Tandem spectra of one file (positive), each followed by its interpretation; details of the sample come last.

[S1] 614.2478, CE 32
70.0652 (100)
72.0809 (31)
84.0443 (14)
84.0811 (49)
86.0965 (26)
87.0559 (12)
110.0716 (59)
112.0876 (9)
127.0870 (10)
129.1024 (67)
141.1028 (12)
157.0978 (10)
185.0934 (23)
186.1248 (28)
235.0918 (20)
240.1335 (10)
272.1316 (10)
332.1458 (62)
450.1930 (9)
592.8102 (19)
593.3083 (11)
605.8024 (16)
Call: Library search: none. Ranked ion formulas (unconfirmed): C32H37N3NaO8+ (88% of fragment height). Fragments with one fitting formula: 157.0978 C7H13N2O2+, 141.1028 C7H13N2O+, 129.1024 C6H13N2O+, 127.0870 C6H11N2O+, 110.0716 C5H8N3+, 87.0559 C3H7N2O+, 86.0965 C5H12N+, 84.0811 C5H10N+, 84.0443 C4H6NO+, 72.0809 C4H10N+, 70.0652 C4H8N+. Commonly read as 110.0716 (histidine immonium), 86.0965 (leucine or isoleucine immonium), 84.0811 (lysine or pipecolate immonium), though other structures fit. The spectrum may be mixed. Observed at 5.1 min.

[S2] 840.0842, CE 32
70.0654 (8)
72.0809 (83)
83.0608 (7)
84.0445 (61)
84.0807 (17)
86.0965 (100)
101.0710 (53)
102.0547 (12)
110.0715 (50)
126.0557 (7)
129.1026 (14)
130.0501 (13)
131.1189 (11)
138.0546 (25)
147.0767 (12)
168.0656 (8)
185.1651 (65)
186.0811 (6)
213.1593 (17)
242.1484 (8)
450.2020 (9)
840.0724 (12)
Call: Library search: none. Formula: undetermined. Fragments with one fitting formula: 168.0656 C8H10NO3+, 147.0767 C5H11N2O3+, 130.0501 C5H8NO3+, 129.1026 C6H13N2O+, 110.0715 C5H8N3+, 102.0547 C4H8NO2+, 101.0710 C4H9N2O+, 86.0965 C5H12N+, 84.0807 C5H10N+, 84.0445 C4H6NO+, 83.0608 C4H7N2+, 72.0809 C4H10N+, 70.0654 C4H8N+. Commonly read as 110.0715 (histidine immonium), 86.0965 (leucine or isoleucine immonium), 84.0807 (lysine or pipecolate immonium), though other structures fit. The spectrum may be mixed. Observed at 5.4 min.

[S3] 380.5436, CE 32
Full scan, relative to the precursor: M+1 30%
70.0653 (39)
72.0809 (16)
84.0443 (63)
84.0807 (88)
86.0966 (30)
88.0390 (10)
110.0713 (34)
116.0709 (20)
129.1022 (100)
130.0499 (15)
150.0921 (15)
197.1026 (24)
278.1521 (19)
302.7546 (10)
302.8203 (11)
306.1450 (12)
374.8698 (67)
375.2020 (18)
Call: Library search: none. Formula: undetermined. Fragments with one fitting formula: 130.0499 C5H8NO3+, 129.1022 C6H13N2O+, 116.0709 C5H10NO2+, 110.0713 C5H8N3+, 88.0390 C3H6NO2+, 86.0966 C5H12N+, 84.0807 C5H10N+, 84.0443 C4H6NO+, 72.0809 C4H10N+, 70.0653 C4H8N+. Commonly read as 110.0713 (histidine immonium), 86.0966 (leucine or isoleucine immonium), 84.0807 (lysine or pipecolate immonium), though other structures fit. Observed at 5.2 min.

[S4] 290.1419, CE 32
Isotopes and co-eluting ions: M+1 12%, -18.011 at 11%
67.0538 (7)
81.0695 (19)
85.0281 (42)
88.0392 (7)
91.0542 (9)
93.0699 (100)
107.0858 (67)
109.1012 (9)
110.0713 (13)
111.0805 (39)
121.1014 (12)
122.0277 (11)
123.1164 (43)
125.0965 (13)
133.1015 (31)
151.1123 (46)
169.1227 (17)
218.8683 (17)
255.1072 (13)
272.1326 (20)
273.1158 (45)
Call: Likely formula C13H23NO4S ([M+H]+, ion C13H24NO4S+). (p = 0.83). Observed at 5.2 min.
Assigned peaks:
- 67.0538 C5H7+
- 81.0695 C6H9+
- 85.0281 C4H5O2+
- 88.0392 C3H6NO2+
- 91.0542 C7H7+
- 93.0699 C7H9+
- 107.0858 C8H11+
- 109.1012 C8H13+
- 111.0805 C7H11O+
- 121.1014 C9H13+
- 122.0277 C3H8NO2S+
- 123.1164 C9H15+
- 125.0965 C8H13O+
- 133.1015 C10H13+
- 151.1123 C10H15O+
- 169.1227 C10H17O2+
- 272.1326 C13H22NO3S+
- 273.1158 C13H21O4S+

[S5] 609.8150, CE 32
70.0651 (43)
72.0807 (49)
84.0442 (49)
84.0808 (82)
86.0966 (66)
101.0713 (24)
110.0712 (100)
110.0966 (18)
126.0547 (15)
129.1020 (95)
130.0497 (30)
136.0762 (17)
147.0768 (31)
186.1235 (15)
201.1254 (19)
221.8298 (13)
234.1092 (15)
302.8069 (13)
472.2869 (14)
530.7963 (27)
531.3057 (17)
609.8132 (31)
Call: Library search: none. Formula: undetermined. Fragments with one fitting formula: 147.0768 C5H11N2O3+, 136.0762 C8H10NO+, 130.0497 C5H8NO3+, 129.1020 C6H13N2O+, 126.0547 C6H8NO2+, 110.0966 C7H12N+, 110.0712 C5H8N3+, 101.0713 C4H9N2O+, 86.0966 C5H12N+, 84.0808 C5H10N+, 84.0442 C4H6NO+, 72.0807 C4H10N+, 70.0651 C4H8N+. Commonly read as 136.0762 (tyrosine immonium), 110.0712 (histidine immonium), 86.0966 (leucine or isoleucine immonium), though other structures fit. The spectrum may be mixed. Observed at 5.3 min.

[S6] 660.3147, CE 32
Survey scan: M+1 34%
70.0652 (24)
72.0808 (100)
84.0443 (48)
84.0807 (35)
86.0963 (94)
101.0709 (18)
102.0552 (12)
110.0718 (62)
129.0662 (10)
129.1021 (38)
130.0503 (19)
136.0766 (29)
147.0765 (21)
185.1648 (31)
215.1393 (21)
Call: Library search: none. Formula: undetermined. Fragments with one fitting formula: 147.0765 C5H11N2O3+, 130.0503 C5H8NO3+, 129.1021 C6H13N2O+, 129.0662 C5H9N2O2+, 102.0552 C4H8NO2+, 101.0709 C4H9N2O+, 86.0963 C5H12N+, 84.0807 C5H10N+, 84.0443 C4H6NO+, 72.0808 C4H10N+, 70.0652 C4H8N+. Commonly read as 86.0963 (leucine or isoleucine immonium), 84.0807 (lysine or pipecolate immonium), 84.0443 (glutamate or glutamine fragment), though other structures fit. Observed at 5.1 min.

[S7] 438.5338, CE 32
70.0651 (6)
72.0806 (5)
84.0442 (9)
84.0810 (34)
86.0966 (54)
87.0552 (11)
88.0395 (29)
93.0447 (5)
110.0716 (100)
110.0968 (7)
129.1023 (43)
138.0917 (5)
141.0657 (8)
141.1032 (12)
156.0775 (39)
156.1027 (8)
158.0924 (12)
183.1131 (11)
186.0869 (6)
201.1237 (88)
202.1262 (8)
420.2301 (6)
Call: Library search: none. Formula: undetermined. Fragments with one fitting formula: 158.0924 C6H12N3O2+, 141.0657 C6H9N2O2+, 138.0917 C8H12NO+, 129.1023 C6H13N2O+, 110.0968 C7H12N+, 110.0716 C5H8N3+, 93.0447 C5H5N2+, 88.0395 C3H6NO2+, 87.0552 C3H7N2O+, 86.0966 C5H12N+, 84.0810 C5H10N+, 84.0442 C4H6NO+, 72.0806 C4H10N+, 70.0651 C4H8N+. Commonly read as 110.0716 (histidine immonium), 86.0966 (leucine or isoleucine immonium), 84.0810 (lysine or pipecolate immonium), though other structures fit. The spectrum may be mixed. Observed at 5.3 min.

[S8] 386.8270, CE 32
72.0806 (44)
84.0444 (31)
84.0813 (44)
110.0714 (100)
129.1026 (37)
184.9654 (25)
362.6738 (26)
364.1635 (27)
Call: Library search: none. Formula: undetermined. Fragments with one fitting formula: 129.1026 C6H13N2O+, 110.0714 C5H8N3+, 84.0813 C5H10N+, 84.0444 C4H6NO+, 72.0806 C4H10N+. Commonly read as 110.0714 (histidine immonium), 84.0813 (lysine or pipecolate immonium), 84.0444 (glutamate or glutamine fragment), though other structures fit. The spectrum may be mixed. Observed at 5.1 min.

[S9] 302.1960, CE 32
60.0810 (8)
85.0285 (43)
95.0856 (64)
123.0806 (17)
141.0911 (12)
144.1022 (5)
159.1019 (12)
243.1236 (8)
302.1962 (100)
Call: A weak lead: CAR 8:1;O, C15H27NO5, [M+H]+. (p = 0.54) The spectrum may be mixed. Observed at 5.2 min.
Assigned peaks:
- 60.0810 C3H10N+
- 85.0285 C4H5O2+
- 95.0856 C7H11+
- 123.0806 C8H11O+
- 141.0911 C8H13O2+
- 144.1022 C7H14NO2+
- 159.1019 C8H15O3+
- 243.1236 C12H19O5+
- 302.1962 C15H28NO5+ precursor

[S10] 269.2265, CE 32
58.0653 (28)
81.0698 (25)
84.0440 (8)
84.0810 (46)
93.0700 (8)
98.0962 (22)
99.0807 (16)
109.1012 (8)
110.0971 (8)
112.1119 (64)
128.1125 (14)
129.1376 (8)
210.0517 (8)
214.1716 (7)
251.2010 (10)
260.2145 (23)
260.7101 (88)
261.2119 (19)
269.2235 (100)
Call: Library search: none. Formula: undetermined. Fragments with one fitting formula: 109.1012 C8H13+, 93.0700 C7H9+, 81.0698 C6H9+, 58.0653 C3H8N+. Observed at 5.2 min.

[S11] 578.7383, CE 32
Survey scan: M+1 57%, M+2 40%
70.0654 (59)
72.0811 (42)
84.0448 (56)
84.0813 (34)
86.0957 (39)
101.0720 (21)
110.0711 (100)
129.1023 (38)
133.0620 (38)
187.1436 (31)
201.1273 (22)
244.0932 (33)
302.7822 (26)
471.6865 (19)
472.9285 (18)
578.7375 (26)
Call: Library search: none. Formula: undetermined. Fragments with one fitting formula: 129.1023 C6H13N2O+, 110.0711 C5H8N3+, 84.0813 C5H10N+, 84.0448 C4H6NO+, 72.0811 C4H10N+, 70.0654 C4H8N+. Commonly read as 110.0711 (histidine immonium), 84.0813 (lysine or pipecolate immonium), 84.0448 (glutamate or glutamine fragment), though other structures fit. Observed at 5.1 min.

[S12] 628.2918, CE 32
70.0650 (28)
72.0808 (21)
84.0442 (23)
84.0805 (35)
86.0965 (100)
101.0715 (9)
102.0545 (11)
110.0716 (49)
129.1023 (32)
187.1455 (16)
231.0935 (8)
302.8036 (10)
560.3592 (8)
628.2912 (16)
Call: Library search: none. Ranked ion formulas (unconfirmed): C24H43N7NaO11+ (90% of fragment height). Fragments with one fitting formula: 129.1023 C6H13N2O+, 110.0716 C5H8N3+, 102.0545 C4H8NO2+, 101.0715 C4H9N2O+, 86.0965 C5H12N+, 84.0805 C5H10N+, 84.0442 C4H6NO+, 72.0808 C4H10N+, 70.0650 C4H8N+. Commonly read as 110.0716 (histidine immonium), 86.0965 (leucine or isoleucine immonium), 84.0805 (lysine or pipecolate immonium), though other structures fit. The spectrum may be mixed. Observed at 5.2 min.

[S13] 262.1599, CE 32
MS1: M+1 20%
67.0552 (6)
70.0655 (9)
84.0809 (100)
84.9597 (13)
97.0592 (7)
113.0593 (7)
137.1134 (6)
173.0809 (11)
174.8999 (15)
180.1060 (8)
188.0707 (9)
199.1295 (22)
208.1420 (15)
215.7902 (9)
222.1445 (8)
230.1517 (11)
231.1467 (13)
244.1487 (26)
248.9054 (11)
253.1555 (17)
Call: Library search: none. Ranked ion formulas (unconfirmed): C19H20N+ (18% of fragment height). Precursor loses H2O to 244.1487. Fragments with one fitting formula: 84.0809 C5H10N+, 70.0655 C4H8N+. Commonly read as 84.0809 (lysine or pipecolate immonium), though other structures fit. Observed at 5.1 min.

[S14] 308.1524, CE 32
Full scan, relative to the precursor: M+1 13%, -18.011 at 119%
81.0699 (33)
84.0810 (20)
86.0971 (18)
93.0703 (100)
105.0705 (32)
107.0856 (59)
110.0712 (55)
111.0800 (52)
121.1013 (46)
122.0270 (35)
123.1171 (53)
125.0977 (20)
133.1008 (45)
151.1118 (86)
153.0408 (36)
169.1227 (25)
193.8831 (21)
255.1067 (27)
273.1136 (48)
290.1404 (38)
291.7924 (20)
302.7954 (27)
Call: Best ion formula, uncertain: C13H26NO5S+. This ion alone may not settle the call. (p = 0.90). Observed at 5.2 min.
Assigned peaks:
- 81.0699 C6H9+
- 84.0810 C5H10N+
- 86.0971 C5H12N+
- 93.0703 C7H9+
- 105.0705 C8H9+
- 107.0856 C8H11+
- 111.0800 C7H11O+
- 121.1013 C9H13+
- 122.0270 C3H8NO2S+
- 123.1171 C9H15+
- 133.1008 C10H13+
- 151.1118 C10H15O+
- 169.1227 C10H17O2+

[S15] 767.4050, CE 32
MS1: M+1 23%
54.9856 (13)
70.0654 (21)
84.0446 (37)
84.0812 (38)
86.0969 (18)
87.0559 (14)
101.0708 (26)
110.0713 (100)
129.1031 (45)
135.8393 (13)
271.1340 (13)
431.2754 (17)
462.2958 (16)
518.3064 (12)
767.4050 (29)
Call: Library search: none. Formula: undetermined. Fragments with one fitting formula: 110.0713 C5H8N3+, 101.0708 C4H9N2O+, 87.0559 C3H7N2O+, 86.0969 C5H12N+, 84.0812 C5H10N+, 84.0446 C4H6NO+, 70.0654 C4H8N+. Commonly read as 110.0713 (histidine immonium), 86.0969 (leucine or isoleucine immonium), 84.0812 (lysine or pipecolate immonium), though other structures fit. Observed at 5.3 min.

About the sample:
Sample origin: Homo sapiens
Mass spectrometer: Thermo Q Exactive HF-X Orbitrap
Clinical group: normal semen quality
Birth outcome: Not-live birth
Material: seminal plasma
This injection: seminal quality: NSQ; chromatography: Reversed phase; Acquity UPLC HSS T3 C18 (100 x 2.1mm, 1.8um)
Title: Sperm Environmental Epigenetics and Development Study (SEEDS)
